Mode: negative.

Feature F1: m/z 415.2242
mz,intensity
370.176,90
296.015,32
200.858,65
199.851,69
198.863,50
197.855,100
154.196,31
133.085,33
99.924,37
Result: Ion formula probably C23H31N2O5-. This scan alone may not settle the call. Some main peaks are unassigned, so the spectrum may be mixed. The spectrum may be mixed. Retention time: 451 s. Energy setting: 21.5.

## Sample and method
Source: Solanum lycopersicum
Mass spectrometer: Thermo Q Exactive Plus Orbitrap
Material: roots
Treatment: control (no waterlogging)
Method: C30 reversed phase, negative mode
Extract: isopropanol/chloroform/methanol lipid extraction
Strain: Moneymaker
Sample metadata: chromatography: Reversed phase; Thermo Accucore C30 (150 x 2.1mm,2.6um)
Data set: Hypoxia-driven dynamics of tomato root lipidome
